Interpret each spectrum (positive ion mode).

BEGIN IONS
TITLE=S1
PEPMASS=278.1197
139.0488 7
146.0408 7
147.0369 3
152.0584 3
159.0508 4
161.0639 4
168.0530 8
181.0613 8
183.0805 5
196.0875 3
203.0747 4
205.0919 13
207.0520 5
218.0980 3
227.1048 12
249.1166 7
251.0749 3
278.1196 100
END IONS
Losses from the precursor: C2H4O2 to 218.0980. Small ions: 139.0488 C6H7N2O2+. tR 170 s.

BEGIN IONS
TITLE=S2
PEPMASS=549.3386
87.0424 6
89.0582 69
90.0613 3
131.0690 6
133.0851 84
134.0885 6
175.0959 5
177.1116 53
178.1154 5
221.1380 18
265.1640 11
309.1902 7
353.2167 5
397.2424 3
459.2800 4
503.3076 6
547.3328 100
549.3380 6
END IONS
Ion formula probably C24H51O13+. What was isolated is the M+2 isotope of that ion. tR 173 s.

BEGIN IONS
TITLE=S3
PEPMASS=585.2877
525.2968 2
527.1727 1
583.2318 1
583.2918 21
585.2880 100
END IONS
Ion formula probably C24H50KO13+. This scan alone may not settle the call. tR 174 s.

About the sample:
Organism or sample type: Homo sapiens
Instrument: maXis
Preparation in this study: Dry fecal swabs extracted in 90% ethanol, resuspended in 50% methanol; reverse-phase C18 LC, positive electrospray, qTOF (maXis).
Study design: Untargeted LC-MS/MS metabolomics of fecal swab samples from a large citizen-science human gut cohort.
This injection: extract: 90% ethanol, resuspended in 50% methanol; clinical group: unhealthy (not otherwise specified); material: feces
Data set: AmericanGut3K dataset
